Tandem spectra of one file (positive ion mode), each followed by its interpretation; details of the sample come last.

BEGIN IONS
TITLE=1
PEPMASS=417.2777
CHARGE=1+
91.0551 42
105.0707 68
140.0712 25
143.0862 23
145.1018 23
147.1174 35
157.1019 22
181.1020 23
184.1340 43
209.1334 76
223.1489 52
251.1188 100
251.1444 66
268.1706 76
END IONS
Small ions: 157.1019 C12H13+, 147.1174 C11H15+, 145.1018 C11H13+, 143.0862 C11H11+, 140.0712 C7H10NO2+, 105.0707 C8H9+, 91.0551 C7H7+. Often a marker: 91.0551 (benzyl or tropylium); isomers are possible. Tentative formulas, best first: C24H37N2O4+ 0.39. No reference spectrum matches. RT = 4.0 min

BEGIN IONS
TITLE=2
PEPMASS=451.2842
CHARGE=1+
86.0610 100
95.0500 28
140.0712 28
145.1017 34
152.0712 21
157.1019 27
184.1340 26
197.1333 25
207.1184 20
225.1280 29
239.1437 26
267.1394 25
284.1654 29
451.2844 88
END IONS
Small ions: 157.1019 C12H13+, 152.0712 C8H10NO2+, 145.1017 C11H13+, 140.0712 C7H10NO2+, 95.0500 C6H7O+, 86.0610 C4H8NO+. No formula scored well. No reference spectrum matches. RT = 3.8 min

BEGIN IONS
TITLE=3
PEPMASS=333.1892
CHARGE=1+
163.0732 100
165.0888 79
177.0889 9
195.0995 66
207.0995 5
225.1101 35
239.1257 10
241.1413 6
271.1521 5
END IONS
C12H25N6O5+; most likely C12H24N6O5 as [M+H]+. No structure assigned. (p = 0.88). RT = 3.5 min.
Peak assignments: 163.0732 C6H7N6+; 165.0888 C6H9N6+; 177.0889 C7H9N6+; 207.0995 C7H15N2O5+; 239.1257 C9H15N6O2+ (C3H10O3 lost); 241.1413 C9H17N6O2+ (C3H8O3 lost); 271.1521 C10H19N6O3+ (C2H6O2 lost)
Chance of each structure for C12H24N6O5 [M+H]+: COCN(COC)c1nc(NCO)nc(N(COC)COC)n1, p=0.18; COCNc1nc(N(CO)COC)nc(N(COC)COC)n1, p=0.16; COCN(C)c1nc(N(CO)COC)nc(N(CO)COC)n1, p=0.06; not listed, p=0.60

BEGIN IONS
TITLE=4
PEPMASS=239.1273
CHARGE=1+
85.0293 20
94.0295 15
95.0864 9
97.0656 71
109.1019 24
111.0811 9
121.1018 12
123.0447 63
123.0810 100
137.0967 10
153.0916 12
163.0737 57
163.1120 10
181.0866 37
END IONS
Ion formula probably C11H20NaO4+. This scan alone may not settle the call. (p = 0.65). RT = 3.9 min.
Peak assignments: 85.0293 C4H5O2+; 95.0864 C7H11+; 97.0656 C6H9O+; 109.1019 C8H13+; 111.0811 C7H11O+; 121.1018 C9H13+; 123.0447 C7H7O2+; 123.0810 C8H11O+; 137.0967 C9H13O+; 153.0916 C9H13O2+ (C2H7NaO2 lost); 163.0737 C8H12NaO2+ (C3H8O2 lost); 163.1120 C11H15O+ (H5NaO3 lost)
Chance of each structure for C11H20O4 [M+Na]+: 1-acetyloxyheptyl acetate, CCCCCCC(OC(C)=O)OC(C)=O, p=0.10; not listed, p=0.90

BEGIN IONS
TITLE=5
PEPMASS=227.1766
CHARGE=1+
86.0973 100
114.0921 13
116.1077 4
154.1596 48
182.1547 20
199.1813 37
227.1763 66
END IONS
Tentatively Cyclo(L-leucyl-leucyl), CC(C)CC1NC(=O)C(CC(C)C)NC1=O or a related isomer (C12H22N2O2, [M+H]+). Likely class: Carboxylic acids and derivatives. (p = 0.50). RT = 4.0 min.
Peak assignments: 86.0973 C5H12N+; 114.0921 C6H12NO+; 116.1077 C6H14NO+; 154.1596 C10H20N+ (C2H3NO2 lost); 182.1547 C11H20NO+ (CH3NO lost); 199.1813 C11H23N2O+ (CO lost); 227.1763 C12H23N2O2+ precursor
Chance of each structure for C12H22N2O2 [M+H]+: Cyclo(L-leucyl-leucyl), CC(C)CC1NC(=O)C(CC(C)C)NC1=O, p=0.50; Cyclo-(Leu-Ile), CCC(C)C1N=C(O)C(CC(C)C)N=C1O, p=0.04; not listed, p=0.46

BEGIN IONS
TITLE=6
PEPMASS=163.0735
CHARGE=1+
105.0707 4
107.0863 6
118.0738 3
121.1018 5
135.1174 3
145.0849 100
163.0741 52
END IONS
Ion formula probably C8H12NaO2+. Possibly formed in the source. Some main peaks are unassigned, so the spectrum may be mixed. RT = 4.0 min

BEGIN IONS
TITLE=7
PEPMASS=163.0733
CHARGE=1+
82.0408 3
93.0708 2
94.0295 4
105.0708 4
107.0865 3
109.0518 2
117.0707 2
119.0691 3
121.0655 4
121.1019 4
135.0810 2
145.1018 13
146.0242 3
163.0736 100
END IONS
Ion formula probably C6H7N6+. Possibly formed in the source. RT = 3.8 min

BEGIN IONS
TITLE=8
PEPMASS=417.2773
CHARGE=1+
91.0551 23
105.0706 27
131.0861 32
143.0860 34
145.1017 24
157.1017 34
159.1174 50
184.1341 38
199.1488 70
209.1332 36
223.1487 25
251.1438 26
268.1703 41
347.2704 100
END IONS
Tentative formulas, best first: C24H37N2O4+ 0.69. The first would be C24H36N2O4 as [M+H]+. If C24H37N2O4+: peaks explained: 347.2704 C21H35N2O2+, 268.1703 C18H22NO+, 223.1487 C17H19+, 209.1332 C16H17+, 199.1488 C15H19+, 184.1341 C10H18NO2+, 159.1174 C12H15+, 157.1017 C12H13+, 145.1017 C11H13+, 143.0860 C11H11+, 131.0861 C10H11+, 105.0706 C8H9+, 91.0551 C7H7+. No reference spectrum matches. RT = 4.3 min

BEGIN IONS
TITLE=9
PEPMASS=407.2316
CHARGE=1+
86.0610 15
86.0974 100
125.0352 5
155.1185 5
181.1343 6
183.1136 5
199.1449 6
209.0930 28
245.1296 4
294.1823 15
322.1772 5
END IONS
Small ions: 155.1185 C8H15N2O+, 125.0352 C5H5N2O2+, 86.0974 C5H12N+, 86.0610 C4H8NO+. Often a marker: 86.0974 (leucine or isoleucine immonium); isomers are possible. No formula scored well. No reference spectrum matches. RT = 4.2 min

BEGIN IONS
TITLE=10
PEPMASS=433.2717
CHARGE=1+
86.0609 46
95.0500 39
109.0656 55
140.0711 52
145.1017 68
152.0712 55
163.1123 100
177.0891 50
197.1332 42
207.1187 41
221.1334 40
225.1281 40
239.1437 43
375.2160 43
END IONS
Small ions: 163.1123 C11H15O+, 152.0712 C8H10NO2+, 145.1017 C11H13+, 140.0711 C7H10NO2+, 109.0656 C7H9O+, 95.0500 C6H7O+, 86.0609 C4H8NO+. Tentative formulas, best first: C24H37N2O5+ 0.49. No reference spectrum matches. RT = 4.3 min

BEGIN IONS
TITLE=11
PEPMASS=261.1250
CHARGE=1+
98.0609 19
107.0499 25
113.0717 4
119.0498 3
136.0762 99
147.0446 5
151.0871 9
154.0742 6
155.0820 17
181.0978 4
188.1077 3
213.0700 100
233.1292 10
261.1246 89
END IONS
Likely cyclo(tyrosyl-prolyl), O=C1NC(Cc2ccc(O)cc2)C(=O)N2CCCC12 or a close isomer (C14H16N2O3, [M+H]+). (p = 0.82). RT = 3.6 min.
Peak assignments: 98.0609 C5H8NO+; 107.0499 C7H7O+; 113.0717 C5H9N2O+; 136.0762 C8H10NO+; 147.0446 C9H7O2+; 151.0871 C8H11N2O+; 155.0820 C7H11N2O2+; 233.1292 C13H17N2O2+ (CO lost); 261.1246 C14H17N2O3+ precursor
Chance of each structure for C14H16N2O3 [M+H]+: cyclo(tyrosyl-prolyl), O=C1NC(Cc2ccc(O)cc2)C(=O)N2CCCC12, p=0.82; not listed, p=0.18

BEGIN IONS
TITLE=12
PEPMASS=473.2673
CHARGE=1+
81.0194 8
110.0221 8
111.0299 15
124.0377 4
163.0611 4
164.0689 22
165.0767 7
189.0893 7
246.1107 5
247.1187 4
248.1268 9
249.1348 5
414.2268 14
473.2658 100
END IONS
Small ions: 165.0767 C6H13O5+, 163.0611 C6H11O5+. Often a marker: 163.0611 (hexose oxonium); isomers are possible. No formula scored well. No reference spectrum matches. RT = 3.6 min

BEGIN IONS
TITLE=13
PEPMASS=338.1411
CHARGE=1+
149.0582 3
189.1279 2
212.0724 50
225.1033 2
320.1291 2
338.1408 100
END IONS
C15H25NNaO4S+; most likely C15H25NO4S as [M+Na]+. No structure assigned. This ion alone may not settle the call. (p = 0.77). RT = 3.8 min.
Peak assignments: 149.0582 C7H10NaO2+; 212.0724 C8H15NNaO2S+; 338.1408 C15H25NNaO4S+ precursor

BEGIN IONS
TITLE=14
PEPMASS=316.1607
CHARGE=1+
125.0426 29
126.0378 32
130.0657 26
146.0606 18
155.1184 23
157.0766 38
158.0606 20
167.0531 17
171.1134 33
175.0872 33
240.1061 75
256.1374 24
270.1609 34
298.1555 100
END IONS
Small ions: 171.1134 C8H15N2O2+, 157.0766 C10H9N2+, 155.1184 C8H15N2O+. No formula scored well. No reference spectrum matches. RT = 3.9 min

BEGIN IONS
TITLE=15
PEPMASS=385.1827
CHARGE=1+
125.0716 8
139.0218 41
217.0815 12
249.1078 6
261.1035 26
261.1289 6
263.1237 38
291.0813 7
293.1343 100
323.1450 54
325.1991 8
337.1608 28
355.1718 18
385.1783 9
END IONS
[M+Na]+ of C13H26N6O6; best candidate, uncertain: COCN(CO)c1nc(N(CO)COC)nc(N(COC)COC)n1. (p = 0.50). RT = 3.9 min.
Peak assignments: 125.0716 C6H9N2O+; 261.1289 C6H18N6NaO4+; 293.1343 C10H18N6NaO3+ (C3H8O3 lost); 323.1450 C11H20N6NaO4+ (C2H6O2 lost); 337.1608 C12H22N6NaO4+ (CH4O2 lost); 355.1718 C12H24N6NaO5+ (CH2O lost); 385.1783 C13H26N6NaO6+ precursor
Chance of each structure for C13H26N6O6 [M+Na]+: COCN(CO)c1nc(N(CO)COC)nc(N(COC)COC)n1, p=0.50; COCN(COC)c1nc(N(CO)CO)nc(N(COC)COC)n1, p=0.10; not listed, p=0.40

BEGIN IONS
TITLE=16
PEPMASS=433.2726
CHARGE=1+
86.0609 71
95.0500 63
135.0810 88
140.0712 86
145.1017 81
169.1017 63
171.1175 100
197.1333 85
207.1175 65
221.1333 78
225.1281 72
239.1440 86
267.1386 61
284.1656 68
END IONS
Small ions: 171.1175 C13H15+, 169.1017 C13H13+, 145.1017 C11H13+, 140.0712 C7H10NO2+, 135.0810 C9H11O+, 95.0500 C6H7O+, 86.0609 C4H8NO+. Tentative formulas, best first: C24H37N2O5+ 0.11. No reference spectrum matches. RT = 4.0 min

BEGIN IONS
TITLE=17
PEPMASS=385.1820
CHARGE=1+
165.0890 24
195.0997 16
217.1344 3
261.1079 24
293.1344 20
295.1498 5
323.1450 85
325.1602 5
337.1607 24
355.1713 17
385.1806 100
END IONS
Ion formula probably C13H26N6NaO6+. (p = 0.51). RT = 3.7 min.
Peak assignments: 293.1344 C10H18N6NaO3+ (C3H8O3 lost); 295.1498 C10H20N6NaO3+ (C3H6O3 lost); 323.1450 C11H20N6NaO4+ (C2H6O2 lost); 325.1602 C11H22N6NaO4+ (C2H4O2 lost); 337.1607 C12H22N6NaO4+ (CH4O2 lost); 355.1713 C12H24N6NaO5+ (CH2O lost); 385.1806 C13H26N6NaO6+ precursor

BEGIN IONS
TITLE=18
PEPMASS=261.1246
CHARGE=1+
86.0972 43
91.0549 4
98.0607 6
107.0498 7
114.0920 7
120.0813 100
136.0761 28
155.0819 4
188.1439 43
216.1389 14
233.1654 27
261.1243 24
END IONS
Tentatively cyclo(tyrosyl-prolyl), O=C1NC(Cc2ccc(O)cc2)C(=O)N2CCCC12 or a related isomer (C14H16N2O3, [M+H]+). (p = 0.66). RT = 4.3 min.
Peak assignments: 86.0972 C5H12N+; 98.0607 C5H8NO+; 107.0498 C7H7O+; 114.0920 C6H12NO+; 120.0813 C8H10N+; 136.0761 C8H10NO+; 155.0819 C7H11N2O2+; 261.1243 C14H17N2O3+ precursor
Chance of each structure for C14H16N2O3 [M+H]+: cyclo(tyrosyl-prolyl), O=C1NC(Cc2ccc(O)cc2)C(=O)N2CCCC12, p=0.66; cyclo(-L-Phe-D-6-Hyp), O=C1C(Cc2ccccc2)N=C(O)C2(O)CCCN12, p=0.17; cyclo(Phe-4-Hyp), O=C1C(Cc2ccccc2)N=C(O)C2CC(O)CN12, p=0.05; O=C1NC2CCCN(C2=O)C1Cc1ccc(O)cc1, p=0.04; 3S-hydroxylcyclo(S-Pro-S-Phe), O=C1NC(Cc2ccccc2)C(=O)N2C(O)CCC12, p=0.04; not listed, p=0.04

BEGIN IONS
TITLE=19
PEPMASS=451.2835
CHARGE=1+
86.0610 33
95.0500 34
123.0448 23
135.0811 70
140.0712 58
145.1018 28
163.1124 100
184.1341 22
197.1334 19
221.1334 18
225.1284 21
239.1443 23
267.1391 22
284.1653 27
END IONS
Small ions: 163.1124 C11H15O+, 145.1018 C11H13+, 140.0712 C7H10NO2+, 135.0811 C9H11O+, 123.0448 C7H7O2+, 95.0500 C6H7O+, 86.0610 C4H8NO+. No formula scored well. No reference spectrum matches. RT = 4.0 min

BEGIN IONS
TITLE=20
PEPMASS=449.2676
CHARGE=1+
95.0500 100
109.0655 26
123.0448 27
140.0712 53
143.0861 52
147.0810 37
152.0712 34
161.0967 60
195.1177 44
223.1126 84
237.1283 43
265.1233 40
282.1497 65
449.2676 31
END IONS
Small ions: 152.0712 C8H10NO2+, 143.0861 C11H11+, 140.0712 C7H10NO2+, 123.0448 C7H7O2+, 109.0655 C7H9O+, 95.0500 C6H7O+. No formula scored well. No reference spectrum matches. RT = 4.1 min

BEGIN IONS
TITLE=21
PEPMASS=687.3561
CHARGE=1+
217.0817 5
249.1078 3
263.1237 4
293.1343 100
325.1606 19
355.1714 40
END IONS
Tentatively COCN(COC)c1nc(NCO)nc(N(COC)COC)n1 or a related isomer (C12H24N6O5, [2M+Na]+). This ion alone may not settle the call. (p = 0.50). RT = 3.6 min.
Peak assignments: 217.0817 C7H10N6NaO+

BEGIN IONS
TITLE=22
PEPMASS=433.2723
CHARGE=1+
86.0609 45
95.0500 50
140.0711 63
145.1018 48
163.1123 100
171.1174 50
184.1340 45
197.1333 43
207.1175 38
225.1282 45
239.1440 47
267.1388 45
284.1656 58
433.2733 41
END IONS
Small ions: 171.1174 C13H15+, 163.1123 C11H15O+, 145.1018 C11H13+, 140.0711 C7H10NO2+, 95.0500 C6H7O+, 86.0609 C4H8NO+. Tentative formulas, best first: C24H37N2O5+ 0.22. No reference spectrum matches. RT = 4.1 min

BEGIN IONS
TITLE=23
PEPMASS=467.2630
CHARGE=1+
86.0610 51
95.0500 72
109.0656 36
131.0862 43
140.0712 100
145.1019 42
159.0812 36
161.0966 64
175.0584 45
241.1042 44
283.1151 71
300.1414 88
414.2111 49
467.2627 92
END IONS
Small ions: 145.1019 C11H13+, 140.0712 C7H10NO2+, 131.0862 C10H11+, 109.0656 C7H9O+, 95.0500 C6H7O+, 86.0610 C4H8NO+. No formula scored well. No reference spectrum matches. RT = 4.0 min

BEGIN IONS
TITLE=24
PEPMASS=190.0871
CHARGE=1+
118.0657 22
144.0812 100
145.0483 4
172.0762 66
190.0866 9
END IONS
[M+H]+ of C11H11NO2; best candidate, uncertain: 2-hydroxy-1-(1H-indol-3-yl)propan-1-one, CC(O)C(=O)c1c[nH]c2ccccc12. (p = 0.51). RT = 3.7 min.
Peak assignments: 118.0657 C8H8N+ (C3H4O2 lost); 144.0812 C10H10N+ (CH2O2 lost); 172.0762 C11H10NO+ (H2O lost); 190.0866 C11H12NO2+ precursor
Chance of each structure for C11H11NO2 [M+H]+: 2-hydroxy-1-(1H-indol-3-yl)propan-1-one, CC(O)C(=O)c1c[nH]c2ccccc12, p=0.51; not listed, p=0.49

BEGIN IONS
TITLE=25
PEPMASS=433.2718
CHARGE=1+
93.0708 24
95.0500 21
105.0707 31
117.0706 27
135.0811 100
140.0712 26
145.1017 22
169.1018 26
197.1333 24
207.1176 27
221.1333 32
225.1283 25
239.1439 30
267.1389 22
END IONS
Tentative formulas, best first: C24H37N2O5+ 0.76. If C24H37N2O5+: peaks explained: 239.1439 C17H19O+, 225.1283 C16H17O+, 221.1333 C17H17+, 207.1176 C16H15+, 197.1333 C15H17+, 169.1018 C13H13+, 145.1017 C11H13+, 140.0712 C7H10NO2+, 135.0811 C9H11O+, 117.0706 C9H9+, 105.0707 C8H9+, 95.0500 C6H7O+, 93.0708 C7H9+. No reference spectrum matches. RT = 3.9 min

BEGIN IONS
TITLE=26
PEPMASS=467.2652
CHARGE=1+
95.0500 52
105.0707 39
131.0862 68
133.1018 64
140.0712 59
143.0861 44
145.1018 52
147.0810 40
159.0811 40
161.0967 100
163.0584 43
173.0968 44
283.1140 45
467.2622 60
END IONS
Small ions: 145.1018 C11H13+, 143.0861 C11H11+, 140.0712 C7H10NO2+, 133.1018 C10H13+, 131.0862 C10H11+, 105.0707 C8H9+, 95.0500 C6H7O+. No formula scored well. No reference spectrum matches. RT = 4.0 min

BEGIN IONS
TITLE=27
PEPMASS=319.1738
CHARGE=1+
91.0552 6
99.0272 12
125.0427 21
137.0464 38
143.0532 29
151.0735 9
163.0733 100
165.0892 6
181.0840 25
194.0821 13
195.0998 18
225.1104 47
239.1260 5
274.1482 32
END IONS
Tentatively COCN(CO)c1nc(NCO)nc(N(COC)COC)n1 or a related isomer (C11H22N6O5, [M+H]+). This scan alone may not settle the call. (p = 0.51). RT = 3.7 min.
Peak assignments: 91.0552 C7H7+; 137.0464 C5H5N4O+; 163.0733 C6H7N6+; 165.0892 C6H9N6+; 225.1104 C8H13N6O2+ (C3H10O3 lost); 239.1260 C9H15N6O2+ (C2H8O3 lost)
Chance of each structure for C11H22N6O5 [M+H]+: COCN(CO)c1nc(NCO)nc(N(COC)COC)n1, p=0.21; COCNc1nc(N(CO)COC)nc(N(CO)COC)n1, p=0.17; not listed, p=0.62

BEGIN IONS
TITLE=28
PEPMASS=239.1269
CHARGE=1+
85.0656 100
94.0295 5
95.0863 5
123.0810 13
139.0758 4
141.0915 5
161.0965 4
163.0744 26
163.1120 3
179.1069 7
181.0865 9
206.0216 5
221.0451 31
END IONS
Small ions: 123.0810 C8H11O+, 85.0656 C5H9O+. No formula scored well. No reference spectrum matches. RT = 3.7 min

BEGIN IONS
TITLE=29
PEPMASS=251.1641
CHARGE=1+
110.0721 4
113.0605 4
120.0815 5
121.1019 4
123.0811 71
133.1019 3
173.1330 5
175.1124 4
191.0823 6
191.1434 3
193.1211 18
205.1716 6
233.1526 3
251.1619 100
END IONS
Small ions: 173.1330 C13H17+, 123.0811 C8H11O+, 121.1019 C9H13+, 113.0605 C6H9O2+, 110.0721 C5H8N3+. Tentative formulas, best first: C15H23O3+ 0.49. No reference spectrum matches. RT = 4.3 min

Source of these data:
The study covers: Epicoccum, Bacillus
Mass spectrometer: Q Exactive
Study design: Crude extracts of fungal and bacterial strains isolated from citrus trees under high citrus greening (HLB) pressure were profiled by LC-MS. All strains inhibited Liberibacter crescens in vitro. The design has no replicated comparison groups.
Preparation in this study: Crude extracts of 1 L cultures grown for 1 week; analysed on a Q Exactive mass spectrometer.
Material: crude extract of culture
Time: 1 week
Project: Florida Citrus Strains crude extracts - 02212020
Accession: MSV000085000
